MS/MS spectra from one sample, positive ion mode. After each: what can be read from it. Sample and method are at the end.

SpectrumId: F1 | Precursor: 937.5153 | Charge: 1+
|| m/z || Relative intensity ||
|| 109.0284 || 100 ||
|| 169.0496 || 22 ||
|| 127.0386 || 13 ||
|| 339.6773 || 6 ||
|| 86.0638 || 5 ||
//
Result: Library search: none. No confident formula. Fragments with one fitting formula: 169.0496 C8H9O4+, 127.0386 C6H7O3+, 109.0284 C6H5O2+. Elutes at 6.4 min.

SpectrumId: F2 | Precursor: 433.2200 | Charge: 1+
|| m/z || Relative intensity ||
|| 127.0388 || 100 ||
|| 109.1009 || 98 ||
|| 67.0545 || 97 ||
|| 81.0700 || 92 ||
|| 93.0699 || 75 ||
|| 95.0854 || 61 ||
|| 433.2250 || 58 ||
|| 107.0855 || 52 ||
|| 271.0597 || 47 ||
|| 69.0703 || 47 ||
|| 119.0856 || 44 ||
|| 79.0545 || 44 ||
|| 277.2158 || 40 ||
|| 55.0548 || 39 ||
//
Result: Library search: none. No confident formula. Fragments with one fitting formula: 127.0388 C6H7O3+, 119.0856 C9H11+, 109.1009 C8H13+, 107.0855 C8H11+, 95.0854 C7H11+, 93.0699 C7H9+, 81.0700 C6H9+, 79.0545 C6H7+, 69.0703 C5H9+, 67.0545 C5H7+, 55.0548 C4H7+. Elutes at 4.3 min.

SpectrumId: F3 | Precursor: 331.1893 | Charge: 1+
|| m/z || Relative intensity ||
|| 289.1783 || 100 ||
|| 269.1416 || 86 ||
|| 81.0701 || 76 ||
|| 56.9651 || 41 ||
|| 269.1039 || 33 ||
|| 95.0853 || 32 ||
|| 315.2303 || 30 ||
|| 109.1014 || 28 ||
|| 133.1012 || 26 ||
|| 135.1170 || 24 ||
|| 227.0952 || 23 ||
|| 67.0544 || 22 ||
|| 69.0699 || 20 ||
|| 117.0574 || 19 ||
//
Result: Ion formula probably C20H27O4+. Elutes at 6.6 min.

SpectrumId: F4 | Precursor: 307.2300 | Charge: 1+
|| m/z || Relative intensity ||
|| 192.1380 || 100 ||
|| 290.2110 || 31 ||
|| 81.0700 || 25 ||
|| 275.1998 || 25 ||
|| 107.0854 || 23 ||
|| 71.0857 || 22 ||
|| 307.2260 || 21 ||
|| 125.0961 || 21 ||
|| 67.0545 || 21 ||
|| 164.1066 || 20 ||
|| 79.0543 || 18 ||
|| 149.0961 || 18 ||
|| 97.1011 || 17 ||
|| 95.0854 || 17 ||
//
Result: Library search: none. No confident formula. Fragments with one fitting formula: 107.0854 C8H11+, 97.1011 C7H13+, 95.0854 C7H11+, 81.0700 C6H9+, 79.0543 C6H7+, 71.0857 C5H11+, 67.0545 C5H7+. Elutes at 6.1 min.

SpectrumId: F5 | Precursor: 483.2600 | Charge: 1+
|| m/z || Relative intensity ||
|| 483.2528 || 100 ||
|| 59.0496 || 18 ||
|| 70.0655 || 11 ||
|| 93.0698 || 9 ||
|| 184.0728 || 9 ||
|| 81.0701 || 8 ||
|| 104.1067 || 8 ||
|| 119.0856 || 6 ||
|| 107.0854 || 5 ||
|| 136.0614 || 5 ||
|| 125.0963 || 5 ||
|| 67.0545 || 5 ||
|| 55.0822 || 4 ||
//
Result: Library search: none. Candidate ion formulas, none certain: C26H35N4O5+ (score 0.13, explains 87%). Fragments with one fitting formula: 136.0614 C5H6N5+, 125.0963 C8H13O+, 119.0856 C9H11+, 107.0854 C8H11+, 104.1067 C5H14NO+, 93.0698 C7H9+, 81.0701 C6H9+, 70.0655 C4H8N+, 67.0545 C5H7+, 59.0496 C3H7O+. Often a marker: 136.0614 (protonated adenine), 104.1067 (choline), 70.0655 (proline immonium); isomers are possible. Elutes at 4.6 min.

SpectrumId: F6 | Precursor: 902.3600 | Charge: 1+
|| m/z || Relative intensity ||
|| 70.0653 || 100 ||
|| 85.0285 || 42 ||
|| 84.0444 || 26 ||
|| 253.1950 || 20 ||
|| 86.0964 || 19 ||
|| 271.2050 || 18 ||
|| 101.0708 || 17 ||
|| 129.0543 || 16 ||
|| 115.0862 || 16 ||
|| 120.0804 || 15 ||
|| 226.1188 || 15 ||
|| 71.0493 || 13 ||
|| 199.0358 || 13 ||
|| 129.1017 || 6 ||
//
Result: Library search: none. No confident formula. Fragments with one fitting formula: 129.0543 C6H9O3+, 120.0804 C8H10N+, 115.0862 C5H11N2O+, 101.0708 C4H9N2O+, 86.0964 C5H12N+, 85.0285 C4H5O2+, 84.0444 C4H6NO+, 71.0493 C4H7O+, 70.0653 C4H8N+. Often a marker: 120.0804 (phenylalanine immonium), 86.0964 (leucine or isoleucine immonium), 84.0444 (glutamate or glutamine fragment); isomers are possible. Elutes at 4.1 min.

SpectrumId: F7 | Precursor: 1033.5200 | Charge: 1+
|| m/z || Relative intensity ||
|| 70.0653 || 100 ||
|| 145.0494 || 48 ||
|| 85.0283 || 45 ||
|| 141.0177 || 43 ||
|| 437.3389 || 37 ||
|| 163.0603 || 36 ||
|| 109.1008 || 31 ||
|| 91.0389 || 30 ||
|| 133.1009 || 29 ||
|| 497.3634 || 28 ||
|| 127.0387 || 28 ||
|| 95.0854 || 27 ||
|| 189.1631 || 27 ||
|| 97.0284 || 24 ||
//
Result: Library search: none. No confident formula. Fragments with one fitting formula: 163.0603 C6H11O5+, 145.0494 C6H9O4+, 133.1009 C10H13+, 127.0387 C6H7O3+, 109.1008 C8H13+, 97.0284 C5H5O2+, 95.0854 C7H11+, 91.0389 C3H7O3+, 85.0283 C4H5O2+, 70.0653 C4H8N+. Often a marker: 163.0603 (hexose oxonium), 70.0653 (proline immonium); isomers are possible. Elutes at 4.3 min.

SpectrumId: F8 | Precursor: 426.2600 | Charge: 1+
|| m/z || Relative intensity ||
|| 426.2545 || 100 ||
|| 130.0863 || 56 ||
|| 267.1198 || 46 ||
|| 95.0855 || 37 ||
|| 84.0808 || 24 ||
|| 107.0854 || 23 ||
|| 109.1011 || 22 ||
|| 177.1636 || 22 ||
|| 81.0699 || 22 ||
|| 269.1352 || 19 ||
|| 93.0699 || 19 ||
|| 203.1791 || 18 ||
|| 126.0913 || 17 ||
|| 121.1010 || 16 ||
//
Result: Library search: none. No confident formula. Fragments with one fitting formula: 130.0863 C6H12NO2+, 126.0913 C7H12NO+, 121.1010 C9H13+, 109.1011 C8H13+, 107.0854 C8H11+, 95.0855 C7H11+, 93.0699 C7H9+, 84.0808 C5H10N+, 81.0699 C6H9+. Often a marker: 84.0808 (lysine or pipecolate immonium); isomers are possible. Elutes at 4.9 min.

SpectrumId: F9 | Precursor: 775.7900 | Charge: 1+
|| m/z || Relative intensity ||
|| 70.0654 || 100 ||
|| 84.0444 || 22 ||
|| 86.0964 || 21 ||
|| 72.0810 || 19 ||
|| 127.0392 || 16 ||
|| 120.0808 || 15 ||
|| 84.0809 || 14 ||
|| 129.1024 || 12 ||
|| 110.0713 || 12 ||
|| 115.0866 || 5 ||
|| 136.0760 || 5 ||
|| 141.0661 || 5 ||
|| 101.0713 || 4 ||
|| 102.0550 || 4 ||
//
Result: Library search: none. No confident formula. Fragments with one fitting formula: 129.1024 C6H13N2O+, 127.0392 C6H7O3+, 120.0808 C8H10N+, 115.0866 C5H11N2O+, 110.0713 C5H8N3+, 86.0964 C5H12N+, 84.0809 C5H10N+, 84.0444 C4H6NO+, 72.0810 C4H10N+, 70.0654 C4H8N+. Often a marker: 120.0808 (phenylalanine immonium), 86.0964 (leucine or isoleucine immonium), 84.0444 (glutamate or glutamine fragment); isomers are possible. Elutes at 4.0 min.

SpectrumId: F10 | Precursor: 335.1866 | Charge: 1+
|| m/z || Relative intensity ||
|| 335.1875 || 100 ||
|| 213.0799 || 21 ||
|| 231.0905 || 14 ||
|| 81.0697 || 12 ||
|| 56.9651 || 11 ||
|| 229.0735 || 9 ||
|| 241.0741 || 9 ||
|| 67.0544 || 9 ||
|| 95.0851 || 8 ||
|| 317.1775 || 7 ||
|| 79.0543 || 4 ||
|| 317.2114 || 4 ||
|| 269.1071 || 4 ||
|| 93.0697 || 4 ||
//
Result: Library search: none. No confident formula. Precursor loses H2O to 317.1775. Fragments with one fitting formula: 95.0851 C7H11+, 93.0697 C7H9+, 81.0697 C6H9+, 79.0543 C6H7+, 67.0544 C5H7+. Elutes at 6.9 min.

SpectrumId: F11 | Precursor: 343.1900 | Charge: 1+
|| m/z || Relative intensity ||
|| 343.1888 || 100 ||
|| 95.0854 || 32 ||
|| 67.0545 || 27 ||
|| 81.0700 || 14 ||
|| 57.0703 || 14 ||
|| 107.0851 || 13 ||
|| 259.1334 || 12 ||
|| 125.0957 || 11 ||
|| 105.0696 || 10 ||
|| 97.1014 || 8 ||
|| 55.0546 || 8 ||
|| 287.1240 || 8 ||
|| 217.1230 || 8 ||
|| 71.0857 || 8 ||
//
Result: Ion formula probably C21H27O4+. Elutes at 6.2 min.
Peaks: 55.0546: C4H7+; 57.0703: C4H9+; 67.0545: C5H7+; 71.0857: C5H11+; 81.0700: C6H9+; 95.0854: C7H11+; 97.1014: C7H13+; 105.0696: C8H9+; 107.0851: C8H11+; 125.0957: C8H13O+; 217.1230: C14H17O2+; 259.1334: C16H19O3+ (loss of C5H8O); 343.1888: C21H27O4+ (precursor)

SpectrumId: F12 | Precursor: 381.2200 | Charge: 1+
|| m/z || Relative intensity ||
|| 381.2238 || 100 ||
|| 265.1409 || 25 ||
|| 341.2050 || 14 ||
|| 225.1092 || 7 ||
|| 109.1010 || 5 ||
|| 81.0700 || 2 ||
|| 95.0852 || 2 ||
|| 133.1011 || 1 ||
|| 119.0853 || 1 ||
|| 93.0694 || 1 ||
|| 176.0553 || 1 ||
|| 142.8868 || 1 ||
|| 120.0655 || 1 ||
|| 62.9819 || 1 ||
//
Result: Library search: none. No confident formula. Fragments with one fitting formula: 133.1011 C10H13+, 119.0853 C9H11+, 109.1010 C8H13+, 95.0852 C7H11+, 93.0694 C7H9+, 81.0700 C6H9+. Elutes at 6.4 min.

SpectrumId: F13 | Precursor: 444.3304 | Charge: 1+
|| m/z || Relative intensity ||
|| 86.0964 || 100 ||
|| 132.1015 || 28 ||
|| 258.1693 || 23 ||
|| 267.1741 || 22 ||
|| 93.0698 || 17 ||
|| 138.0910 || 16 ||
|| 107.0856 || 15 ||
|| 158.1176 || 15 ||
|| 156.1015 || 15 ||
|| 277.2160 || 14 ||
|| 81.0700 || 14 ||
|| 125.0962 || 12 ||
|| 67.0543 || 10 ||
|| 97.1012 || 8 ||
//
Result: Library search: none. Candidate ion formulas, none certain: C24H46NO6+ (score 0.50, explains 89%). Fragments with one fitting formula: 158.1176 C8H16NO2+, 156.1015 C8H14NO2+, 138.0910 C8H12NO+, 132.1015 C6H14NO2+, 125.0962 C8H13O+, 107.0856 C8H11+, 97.1012 C7H13+, 93.0698 C7H9+, 86.0964 C5H12N+, 81.0700 C6H9+, 67.0543 C5H7+. Often a marker: 86.0964 (leucine or isoleucine immonium); isomers are possible. Elutes at 4.5 min.

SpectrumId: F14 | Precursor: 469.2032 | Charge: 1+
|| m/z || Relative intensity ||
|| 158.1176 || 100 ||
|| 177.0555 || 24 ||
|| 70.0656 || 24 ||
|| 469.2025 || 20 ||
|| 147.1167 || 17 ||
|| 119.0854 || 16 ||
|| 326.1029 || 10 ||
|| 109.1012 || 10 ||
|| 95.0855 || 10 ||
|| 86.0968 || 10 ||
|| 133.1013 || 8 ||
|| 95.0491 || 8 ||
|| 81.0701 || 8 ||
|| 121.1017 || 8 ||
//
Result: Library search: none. No confident formula. Fragments with one fitting formula: 158.1176 C8H16NO2+, 147.1167 C11H15+, 133.1013 C10H13+, 121.1017 C9H13+, 119.0854 C9H11+, 109.1012 C8H13+, 95.0855 C7H11+, 95.0491 C6H7O+, 86.0968 C5H12N+, 81.0701 C6H9+, 70.0656 C4H8N+. Often a marker: 70.0656 (proline immonium); isomers are possible. Elutes at 4.1 min.

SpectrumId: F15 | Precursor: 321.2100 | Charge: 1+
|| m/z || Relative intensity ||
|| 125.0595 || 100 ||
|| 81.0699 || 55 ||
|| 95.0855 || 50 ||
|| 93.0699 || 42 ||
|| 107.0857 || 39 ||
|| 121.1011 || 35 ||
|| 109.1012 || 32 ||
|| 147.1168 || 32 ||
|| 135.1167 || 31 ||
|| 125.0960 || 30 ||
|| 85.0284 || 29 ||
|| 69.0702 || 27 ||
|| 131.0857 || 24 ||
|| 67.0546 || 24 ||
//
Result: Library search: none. Candidate ion formulas, none certain: C16H33O4S+ (score 0.58, explains 92%). The first would be C16H32O4S as [M+H]+. If C16H33O4S+: peaks explained: 147.1168 C11H15+, 135.1167 C10H15+, 131.0857 C10H11+, 125.0960 C8H13O+, 125.0595 C7H9O2+, 121.1011 C9H13+, 109.1012 C8H13+, 107.0857 C8H11+, 95.0855 C7H11+, 93.0699 C7H9+, 85.0284 C4H5O2+, 81.0699 C6H9+, 69.0702 C5H9+, 67.0546 C5H7+. Elutes at 5.0 min.

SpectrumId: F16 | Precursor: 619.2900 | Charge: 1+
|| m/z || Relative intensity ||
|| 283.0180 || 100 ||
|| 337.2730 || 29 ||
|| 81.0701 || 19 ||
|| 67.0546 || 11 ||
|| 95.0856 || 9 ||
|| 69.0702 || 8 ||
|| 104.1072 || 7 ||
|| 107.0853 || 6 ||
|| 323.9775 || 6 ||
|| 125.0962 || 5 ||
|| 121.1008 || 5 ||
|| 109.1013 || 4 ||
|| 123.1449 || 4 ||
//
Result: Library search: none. No confident formula. Fragments with one fitting formula: 125.0962 C8H13O+, 107.0853 C8H11+, 104.1072 C5H14NO+, 95.0856 C7H11+, 81.0701 C6H9+, 69.0702 C5H9+, 67.0546 C5H7+. Elutes at 5.7 min.

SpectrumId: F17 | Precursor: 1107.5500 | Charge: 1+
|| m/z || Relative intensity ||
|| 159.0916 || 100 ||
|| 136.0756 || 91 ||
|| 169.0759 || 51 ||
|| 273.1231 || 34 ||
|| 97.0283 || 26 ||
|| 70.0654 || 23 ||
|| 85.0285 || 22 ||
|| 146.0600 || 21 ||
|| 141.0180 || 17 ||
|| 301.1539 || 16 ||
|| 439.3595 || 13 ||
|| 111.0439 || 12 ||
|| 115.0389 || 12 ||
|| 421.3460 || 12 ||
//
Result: Ion formula probably C57H75N10O13+. Elutes at 4.2 min.
Peaks: 70.0654: C4H8N+; 85.0285: C4H5O2+; 97.0283: C5H5O2+; 111.0439: C6H7O2+; 115.0389: C5H7O3+; 136.0756: C8H10NO+; 141.0180: C6H5O4+; 146.0600: C9H8NO+; 159.0916: C10H11N2+; 169.0759: C11H9N2+; 273.1231: C15H17N2O3+; 301.1539: C17H21N2O3+; 421.3460: C30H45O+

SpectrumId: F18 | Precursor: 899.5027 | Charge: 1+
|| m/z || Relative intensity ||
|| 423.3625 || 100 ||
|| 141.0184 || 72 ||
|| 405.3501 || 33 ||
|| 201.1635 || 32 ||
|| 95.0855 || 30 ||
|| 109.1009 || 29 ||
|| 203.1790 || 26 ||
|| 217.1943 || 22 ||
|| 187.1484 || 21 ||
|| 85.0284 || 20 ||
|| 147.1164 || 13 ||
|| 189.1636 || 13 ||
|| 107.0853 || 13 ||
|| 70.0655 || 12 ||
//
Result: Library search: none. No confident formula. Fragments with one fitting formula: 147.1164 C11H15+, 141.0184 C6H5O4+, 109.1009 C8H13+, 107.0853 C8H11+, 95.0855 C7H11+, 85.0284 C4H5O2+, 70.0655 C4H8N+. Elutes at 5.1 min.

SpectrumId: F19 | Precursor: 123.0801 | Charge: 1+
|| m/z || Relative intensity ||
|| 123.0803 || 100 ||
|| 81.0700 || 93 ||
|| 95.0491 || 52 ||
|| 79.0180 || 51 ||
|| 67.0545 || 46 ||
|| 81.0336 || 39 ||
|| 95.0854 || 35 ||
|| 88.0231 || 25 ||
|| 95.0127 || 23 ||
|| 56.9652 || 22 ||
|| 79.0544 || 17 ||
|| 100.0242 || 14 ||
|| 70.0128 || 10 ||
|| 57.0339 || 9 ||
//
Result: C8H11O+; most likely C8H10O as [M+H]+. No structure assigned. Elutes at 4.5 min.
Peaks: 57.0339: C3H5O+ (loss of C5H6); 67.0545: C5H7+ (loss of C3H4O); 79.0180: C5H3O+ (loss of C3H8); 79.0544: C6H7+ (loss of C2H4O); 81.0336: C5H5O+ (loss of C3H6); 81.0700: C6H9+ (loss of C2H2O); 95.0491: C6H7O+ (loss of C2H4); 95.0854: C7H11+ (loss of CO); 123.0803: C8H11O+ (precursor)

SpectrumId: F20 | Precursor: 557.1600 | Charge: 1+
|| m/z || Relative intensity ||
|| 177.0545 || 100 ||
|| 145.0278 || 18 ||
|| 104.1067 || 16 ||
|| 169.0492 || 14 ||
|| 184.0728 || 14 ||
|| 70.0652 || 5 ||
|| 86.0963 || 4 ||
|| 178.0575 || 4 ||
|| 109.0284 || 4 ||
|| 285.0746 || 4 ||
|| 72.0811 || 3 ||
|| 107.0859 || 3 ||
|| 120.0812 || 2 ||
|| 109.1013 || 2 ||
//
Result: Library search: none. Candidate ion formulas, none certain: C23H29N2O14+ (score 0.38, explains 84%). Fragments with one fitting formula: 104.1067 C5H14NO+, 70.0652 C4H8N+. Often a marker: 104.1067 (choline); isomers are possible. Elutes at 4.5 min.

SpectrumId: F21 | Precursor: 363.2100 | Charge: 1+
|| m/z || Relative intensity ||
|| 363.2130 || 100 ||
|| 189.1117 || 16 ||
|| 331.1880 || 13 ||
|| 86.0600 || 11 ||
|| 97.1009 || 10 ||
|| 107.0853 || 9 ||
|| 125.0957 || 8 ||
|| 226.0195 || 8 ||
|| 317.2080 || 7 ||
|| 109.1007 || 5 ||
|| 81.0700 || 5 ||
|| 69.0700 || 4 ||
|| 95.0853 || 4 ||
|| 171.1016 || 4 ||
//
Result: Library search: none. No confident formula. Fragments with one fitting formula: 125.0957 C8H13O+, 109.1007 C8H13+, 107.0853 C8H11+, 97.1009 C7H13+, 95.0853 C7H11+, 86.0600 C4H8NO+, 81.0700 C6H9+, 69.0700 C5H9+. Elutes at 5.8 min.

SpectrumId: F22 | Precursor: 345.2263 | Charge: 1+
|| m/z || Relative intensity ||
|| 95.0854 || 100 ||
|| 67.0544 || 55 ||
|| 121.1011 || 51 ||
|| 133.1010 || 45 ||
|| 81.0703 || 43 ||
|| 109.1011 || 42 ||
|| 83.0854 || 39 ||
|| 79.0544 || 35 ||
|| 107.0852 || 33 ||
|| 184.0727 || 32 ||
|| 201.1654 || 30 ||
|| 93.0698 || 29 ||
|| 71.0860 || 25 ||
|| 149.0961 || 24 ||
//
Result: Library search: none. Candidate ion formulas, none certain: C18H33O6+ (score 0.81, explains 81%). The first would be C18H32O6 as [M+H]+. If C18H33O6+: fragments: 149.0961 C10H13O+, 133.1010 C10H13+, 121.1011 C9H13+, 109.1011 C8H13+, 107.0852 C8H11+, 95.0854 C7H11+, 93.0698 C7H9+, 83.0854 C6H11+, 81.0703 C6H9+, 79.0544 C6H7+, 71.0860 C5H11+, 67.0544 C5H7+. Elutes at 5.5 min.

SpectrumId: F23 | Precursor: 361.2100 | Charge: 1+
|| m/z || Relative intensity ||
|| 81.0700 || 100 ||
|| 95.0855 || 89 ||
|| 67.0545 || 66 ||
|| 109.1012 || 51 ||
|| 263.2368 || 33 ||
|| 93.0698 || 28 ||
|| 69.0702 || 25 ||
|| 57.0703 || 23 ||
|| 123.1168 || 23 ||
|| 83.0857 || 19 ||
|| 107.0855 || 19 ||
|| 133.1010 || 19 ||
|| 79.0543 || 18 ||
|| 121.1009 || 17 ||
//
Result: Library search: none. No confident formula. Fragments with one fitting formula: 133.1010 C10H13+, 123.1168 C9H15+, 121.1009 C9H13+, 109.1012 C8H13+, 107.0855 C8H11+, 95.0855 C7H11+, 93.0698 C7H9+, 83.0857 C6H11+, 81.0700 C6H9+, 79.0543 C6H7+, 69.0702 C5H9+, 67.0545 C5H7+, 57.0703 C4H9+. Elutes at 5.2 min.

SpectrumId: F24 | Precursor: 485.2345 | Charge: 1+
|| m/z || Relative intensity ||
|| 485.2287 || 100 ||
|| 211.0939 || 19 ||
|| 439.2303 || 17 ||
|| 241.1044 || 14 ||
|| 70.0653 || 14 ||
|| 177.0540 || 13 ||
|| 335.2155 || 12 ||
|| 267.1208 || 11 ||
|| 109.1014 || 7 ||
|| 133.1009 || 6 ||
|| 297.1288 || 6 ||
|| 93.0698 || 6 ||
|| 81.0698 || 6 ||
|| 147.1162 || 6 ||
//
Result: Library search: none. No confident formula. Precursor loses CH2O2 to 439.2303. Fragments with one fitting formula: 147.1162 C11H15+, 133.1009 C10H13+, 109.1014 C8H13+, 93.0698 C7H9+, 81.0698 C6H9+, 70.0653 C4H8N+. Often a marker: 70.0653 (proline immonium); isomers are possible. Elutes at 4.3 min.

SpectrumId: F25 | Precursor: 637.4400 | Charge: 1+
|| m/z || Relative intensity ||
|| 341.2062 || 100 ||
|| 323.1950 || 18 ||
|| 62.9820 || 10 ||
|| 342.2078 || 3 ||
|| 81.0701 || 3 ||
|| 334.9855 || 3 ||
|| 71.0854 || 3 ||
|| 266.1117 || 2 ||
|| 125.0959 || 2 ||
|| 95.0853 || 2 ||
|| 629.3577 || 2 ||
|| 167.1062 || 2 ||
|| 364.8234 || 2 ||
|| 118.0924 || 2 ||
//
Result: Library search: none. Candidate ion formulas, none certain: C35H61N2O8+ (score 0.14, explains 73%). Elutes at 6.4 min.

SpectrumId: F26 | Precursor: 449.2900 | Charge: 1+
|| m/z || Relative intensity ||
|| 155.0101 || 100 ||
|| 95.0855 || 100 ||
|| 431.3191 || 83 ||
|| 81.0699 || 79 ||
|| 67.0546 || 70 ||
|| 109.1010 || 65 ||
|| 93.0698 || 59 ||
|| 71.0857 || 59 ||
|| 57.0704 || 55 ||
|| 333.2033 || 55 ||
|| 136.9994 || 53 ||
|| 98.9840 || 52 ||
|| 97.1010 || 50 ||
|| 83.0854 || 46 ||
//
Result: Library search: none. No confident formula. Fragments with one fitting formula: 109.1010 C8H13+, 97.1010 C7H13+, 95.0855 C7H11+, 93.0698 C7H9+, 83.0854 C6H11+, 81.0699 C6H9+, 71.0857 C5H11+, 67.0546 C5H7+, 57.0704 C4H9+. Elutes at 6.6 min.

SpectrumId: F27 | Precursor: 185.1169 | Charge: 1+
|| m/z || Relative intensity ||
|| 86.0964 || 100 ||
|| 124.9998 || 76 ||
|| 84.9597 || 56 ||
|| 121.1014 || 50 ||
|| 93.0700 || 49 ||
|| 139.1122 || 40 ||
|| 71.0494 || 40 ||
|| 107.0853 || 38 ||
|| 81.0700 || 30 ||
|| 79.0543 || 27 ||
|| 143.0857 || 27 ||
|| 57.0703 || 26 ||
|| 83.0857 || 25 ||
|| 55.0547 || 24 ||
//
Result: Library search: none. No confident formula. Precursor loses CH2O2 to 139.1122, CH2O2 + H2O to 121.1014. Fragments with one fitting formula: 139.1122 C9H15O+, 121.1014 C9H13+, 107.0853 C8H11+, 93.0700 C7H9+, 83.0857 C6H11+, 81.0700 C6H9+, 79.0543 C6H7+, 71.0494 C4H7O+, 57.0703 C4H9+, 55.0547 C4H7+. Elutes at 6.1 min.

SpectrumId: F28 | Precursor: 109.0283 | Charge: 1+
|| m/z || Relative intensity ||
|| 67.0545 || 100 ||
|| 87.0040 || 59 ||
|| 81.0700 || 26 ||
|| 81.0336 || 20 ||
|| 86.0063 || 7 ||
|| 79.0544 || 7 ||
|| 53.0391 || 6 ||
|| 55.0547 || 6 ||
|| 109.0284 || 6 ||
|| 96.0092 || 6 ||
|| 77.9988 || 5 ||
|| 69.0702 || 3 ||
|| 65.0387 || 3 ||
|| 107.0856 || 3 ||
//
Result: The ion is C6H5O2+. Much of the strong signal is not assigned to this ion. Elutes at 6.4 min.

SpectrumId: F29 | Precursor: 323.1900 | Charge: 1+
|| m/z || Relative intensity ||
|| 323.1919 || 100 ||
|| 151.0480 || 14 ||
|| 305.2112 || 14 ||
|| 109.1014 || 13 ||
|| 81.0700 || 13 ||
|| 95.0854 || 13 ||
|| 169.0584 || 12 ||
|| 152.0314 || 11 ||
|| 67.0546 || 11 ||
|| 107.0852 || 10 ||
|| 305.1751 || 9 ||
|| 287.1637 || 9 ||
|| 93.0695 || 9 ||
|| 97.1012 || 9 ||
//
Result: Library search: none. No confident formula. Fragments with one fitting formula: 109.1014 C8H13+, 107.0852 C8H11+, 97.1012 C7H13+, 95.0854 C7H11+, 93.0695 C7H9+, 81.0700 C6H9+, 67.0546 C5H7+. Elutes at 4.6 min.

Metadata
Source given for the study: C57BL/6N
Acquired on: Q Exactive
Time: post stress
Latitude and longitude as deposited: 42.06 N, 87.67 W
Extract: methanol-water (1:1)
Method: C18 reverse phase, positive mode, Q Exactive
Material: control food
Study: ONR Primary - Stool
MassIVE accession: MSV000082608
